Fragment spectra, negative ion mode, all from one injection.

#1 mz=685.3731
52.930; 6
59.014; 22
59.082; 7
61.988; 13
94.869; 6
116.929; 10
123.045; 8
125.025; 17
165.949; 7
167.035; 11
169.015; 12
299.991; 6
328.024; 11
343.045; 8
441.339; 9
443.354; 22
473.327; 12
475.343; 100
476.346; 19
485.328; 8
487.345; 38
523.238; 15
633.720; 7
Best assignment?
Formula candidates: C34H57N2O10S-, score 0.13. By mass alone: 125.025 C6H5O3-, 123.045 C7H7O2-, 59.014 C2H3O2-. CE 27.5.

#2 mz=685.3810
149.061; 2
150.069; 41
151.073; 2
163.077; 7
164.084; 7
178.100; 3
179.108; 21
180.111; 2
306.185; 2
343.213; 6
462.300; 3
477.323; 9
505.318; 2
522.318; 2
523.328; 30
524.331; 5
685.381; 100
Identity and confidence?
Tentative composition C35H57O13-. CE 27.5.

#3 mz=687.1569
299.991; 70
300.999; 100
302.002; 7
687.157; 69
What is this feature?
Tentative composition C32H31O17-. Class: Tannins. CE 27.5.

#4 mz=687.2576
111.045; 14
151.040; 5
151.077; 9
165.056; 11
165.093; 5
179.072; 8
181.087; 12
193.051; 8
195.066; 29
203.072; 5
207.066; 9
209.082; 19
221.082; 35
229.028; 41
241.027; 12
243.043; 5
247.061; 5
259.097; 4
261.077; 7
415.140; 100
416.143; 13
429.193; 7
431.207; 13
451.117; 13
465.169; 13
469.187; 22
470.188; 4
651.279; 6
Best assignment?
By mass alone: 165.093 C10H13O2-, 111.045 C6H7O2-. CE 27.5.

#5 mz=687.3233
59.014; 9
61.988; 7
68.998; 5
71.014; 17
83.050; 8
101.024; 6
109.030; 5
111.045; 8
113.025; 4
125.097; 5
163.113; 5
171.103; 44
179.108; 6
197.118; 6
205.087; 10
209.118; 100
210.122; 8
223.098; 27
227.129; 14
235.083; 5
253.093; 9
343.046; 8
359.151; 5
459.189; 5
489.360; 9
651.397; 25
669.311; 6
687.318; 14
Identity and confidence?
C33H51O15-; most likely C33H52O15 as [M-H]-. No structure assigned. CE 27.5.

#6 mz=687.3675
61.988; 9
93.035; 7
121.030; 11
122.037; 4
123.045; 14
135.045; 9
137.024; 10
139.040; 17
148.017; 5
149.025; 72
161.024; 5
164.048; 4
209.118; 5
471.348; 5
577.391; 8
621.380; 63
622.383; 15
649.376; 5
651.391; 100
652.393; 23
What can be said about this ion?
Tentative composition C39H56ClO8-. CE 27.5.

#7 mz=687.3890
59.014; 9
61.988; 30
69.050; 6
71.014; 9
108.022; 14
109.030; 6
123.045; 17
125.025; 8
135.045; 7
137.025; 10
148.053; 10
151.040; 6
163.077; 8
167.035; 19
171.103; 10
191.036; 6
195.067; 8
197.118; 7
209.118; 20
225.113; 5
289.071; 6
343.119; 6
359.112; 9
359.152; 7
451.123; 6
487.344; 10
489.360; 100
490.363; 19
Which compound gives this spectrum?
Formula candidates: C34H59N2O10S-, score 0.32. By mass alone: 125.025 C6H5O3-, 123.045 C7H7O2-, 109.030 C6H5O2-, 71.014 C3H3O2-, 59.014 C2H3O2-. CE 27.5.

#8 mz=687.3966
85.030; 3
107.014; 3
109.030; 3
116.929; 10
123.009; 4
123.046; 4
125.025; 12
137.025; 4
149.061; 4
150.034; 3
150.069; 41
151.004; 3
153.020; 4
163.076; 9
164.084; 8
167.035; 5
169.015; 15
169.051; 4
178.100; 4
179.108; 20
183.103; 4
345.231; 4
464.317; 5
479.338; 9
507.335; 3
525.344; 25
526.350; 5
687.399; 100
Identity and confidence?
Precursor loses C6H10O5 to 525.344. By mass alone: 169.051 C8H9O4-, 125.025 C6H5O3-, 123.046 C7H7O2-, 109.030 C6H5O2-, 85.030 C4H5O2-. CE 27.5.

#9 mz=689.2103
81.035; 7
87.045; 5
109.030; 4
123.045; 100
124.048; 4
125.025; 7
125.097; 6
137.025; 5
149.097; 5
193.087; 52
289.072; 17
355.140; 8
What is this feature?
Formula candidates: C33H37O16-, score 0.54. Top candidate: [M-H]- of C33H38O16. By mass alone: 125.097 C8H13O-, 125.025 C6H5O3-, 123.045 C7H7O2-, 81.035 C5H5O-. CE 27.5.

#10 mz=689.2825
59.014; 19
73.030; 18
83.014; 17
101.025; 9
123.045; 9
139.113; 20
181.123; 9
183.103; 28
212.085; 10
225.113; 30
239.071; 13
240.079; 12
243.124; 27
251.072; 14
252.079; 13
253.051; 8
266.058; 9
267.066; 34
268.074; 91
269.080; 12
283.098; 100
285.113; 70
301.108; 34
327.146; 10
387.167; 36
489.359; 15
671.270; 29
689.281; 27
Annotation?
Formula candidates: C35H45O14-, score 0.87. Top candidate: [M-H]- of C35H46O14. By mass alone: 139.113 C9H15O-, 123.045 C7H7O2-, 101.025 C4H5O3-, 83.014 C4H3O2-, 73.030 C3H5O2-, 59.014 C2H3O2-. CE 27.5.

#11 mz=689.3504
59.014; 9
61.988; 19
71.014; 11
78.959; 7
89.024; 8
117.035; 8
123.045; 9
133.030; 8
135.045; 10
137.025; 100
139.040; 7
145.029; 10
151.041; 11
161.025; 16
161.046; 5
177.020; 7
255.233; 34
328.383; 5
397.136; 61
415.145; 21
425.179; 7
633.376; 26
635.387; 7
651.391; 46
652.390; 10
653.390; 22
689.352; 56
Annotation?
By mass alone: 139.040 C7H7O3-, 123.045 C7H7O2-, 89.024 C3H5O3-, 71.014 C3H3O2-, 59.014 C2H3O2-. CE 27.5.

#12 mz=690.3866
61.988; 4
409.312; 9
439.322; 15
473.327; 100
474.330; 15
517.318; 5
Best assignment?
No annotation. CE 27.5.

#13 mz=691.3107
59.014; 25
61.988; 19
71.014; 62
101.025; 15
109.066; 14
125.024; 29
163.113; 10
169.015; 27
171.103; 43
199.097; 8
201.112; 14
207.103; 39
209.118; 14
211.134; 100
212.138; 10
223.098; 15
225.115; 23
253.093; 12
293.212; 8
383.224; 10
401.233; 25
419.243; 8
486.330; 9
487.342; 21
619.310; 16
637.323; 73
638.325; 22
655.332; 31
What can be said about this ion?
By mass alone: 171.103 C9H15O3-, 125.024 C6H5O3-, 109.066 C7H9O-, 101.025 C4H5O3-, 71.014 C3H3O2-, 59.014 C2H3O2-. CE 27.5.

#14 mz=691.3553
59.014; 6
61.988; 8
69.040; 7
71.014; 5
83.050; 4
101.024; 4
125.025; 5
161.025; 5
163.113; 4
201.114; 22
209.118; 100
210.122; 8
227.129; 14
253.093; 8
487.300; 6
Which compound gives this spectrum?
Tentative composition C33H55O15-. CE 27.5.

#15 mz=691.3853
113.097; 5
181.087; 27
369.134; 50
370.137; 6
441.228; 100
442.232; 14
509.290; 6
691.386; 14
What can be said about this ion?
Formula candidates: C33H59N2O11S-, score 0.08. CE 27.5.

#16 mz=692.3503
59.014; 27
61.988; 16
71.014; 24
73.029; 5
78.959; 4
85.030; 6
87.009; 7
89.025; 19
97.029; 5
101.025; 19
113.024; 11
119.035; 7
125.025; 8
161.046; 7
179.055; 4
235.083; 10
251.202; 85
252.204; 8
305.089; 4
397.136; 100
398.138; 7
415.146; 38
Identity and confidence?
By mass alone: 125.025 C6H5O3-, 119.035 C4H7O4-, 113.024 C5H5O3-, 101.025 C4H5O3-, 89.025 C3H5O3-, 87.009 C3H3O3-, 71.014 C3H3O2-, 59.014 C2H3O2-. CE 27.5.

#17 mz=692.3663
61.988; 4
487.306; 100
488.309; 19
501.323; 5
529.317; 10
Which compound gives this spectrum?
Formula candidates: C36H54NO12-, score 0.60. CE 27.5.

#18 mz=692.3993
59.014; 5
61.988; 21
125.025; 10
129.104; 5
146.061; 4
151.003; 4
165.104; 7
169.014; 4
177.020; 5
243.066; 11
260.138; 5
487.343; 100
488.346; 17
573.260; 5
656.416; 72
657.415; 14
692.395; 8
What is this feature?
By mass alone: 165.104 C9H13N2O-, 125.025 C6H5O3-. CE 27.5.

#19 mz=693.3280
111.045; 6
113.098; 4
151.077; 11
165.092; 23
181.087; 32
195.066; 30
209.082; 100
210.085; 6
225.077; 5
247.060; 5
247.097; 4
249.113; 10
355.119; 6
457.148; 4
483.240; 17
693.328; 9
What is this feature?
Formula candidates: C39H49O11-, score 0.77. Top candidate: [M-H]- of C39H50O11. By mass alone: 111.045 C6H7O2-. CE 27.5.

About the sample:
Study organism: Callistemon rigidus
Instrument: Q Exactive
Dataset: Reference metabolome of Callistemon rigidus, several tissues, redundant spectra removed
